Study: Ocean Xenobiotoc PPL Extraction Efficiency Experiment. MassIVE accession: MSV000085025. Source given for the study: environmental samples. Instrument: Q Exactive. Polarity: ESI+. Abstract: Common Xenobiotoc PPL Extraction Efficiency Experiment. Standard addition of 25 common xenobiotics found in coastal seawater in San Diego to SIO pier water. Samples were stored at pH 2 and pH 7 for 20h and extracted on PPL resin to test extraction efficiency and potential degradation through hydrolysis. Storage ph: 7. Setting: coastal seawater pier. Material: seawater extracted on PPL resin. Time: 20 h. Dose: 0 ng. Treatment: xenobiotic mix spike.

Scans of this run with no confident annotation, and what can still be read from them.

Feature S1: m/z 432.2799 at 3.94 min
strong (>30%): 89.0602 [C4H9O2+ (*CCOCCO)] 133.0860
medium (5-30%): 177.1122 [C8H17O4+ (*CCOCCOCCOCCO)] 415.2530 87.0445 [C4H7O2+]
weak (<5%): 221.1383 414.1627 414.1246 361.1649 379.1388 397.1486 414.2030 315.1599 98.0603 79.0548 131.0703 327.2013 95.0495 124.0757 109.0652 161.0960 239.1486
Annotation?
Likely Nonaethylene glycol, OCCOCCOCCOCCOCCOCCOCCOCCOCCO (C18H38O10, [M+NH4]+). Likely class: Organooxygen compounds.
Candidates for C18H38O10 [M+NH4]+, with the chance of each: 0.86 Nonaethylene glycol, OCCOCCOCCOCCOCCOCCOCCOCCOCCO | 0.14 something else

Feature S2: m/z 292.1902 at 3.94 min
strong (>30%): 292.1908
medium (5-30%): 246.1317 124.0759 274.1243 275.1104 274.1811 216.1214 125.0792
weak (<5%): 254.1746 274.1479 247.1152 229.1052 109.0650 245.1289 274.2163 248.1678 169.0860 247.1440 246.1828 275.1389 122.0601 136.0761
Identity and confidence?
Tentative composition C17H26NO3+.

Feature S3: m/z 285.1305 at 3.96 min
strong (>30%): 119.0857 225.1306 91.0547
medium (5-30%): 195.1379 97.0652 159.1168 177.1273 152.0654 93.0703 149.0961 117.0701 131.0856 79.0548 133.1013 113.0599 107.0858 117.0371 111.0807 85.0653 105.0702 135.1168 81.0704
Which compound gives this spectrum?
Low-mass fragments fit 159.1168 C12H15+, 149.0961 C10H13O+, 135.1168 C10H15+, 131.0856 C10H11+, 119.0857 C9H11+, 117.0701 C9H9+, 113.0599 C6H9O2+, 111.0807 C7H11O+, 107.0858 C8H11+, 105.0702 C8H9+, 97.0652 C6H9O+, 93.0703 C7H9+, 91.0547 C7H7+, 85.0653 C5H9O+, 81.0704 C6H9+, 79.0548 C6H7+.
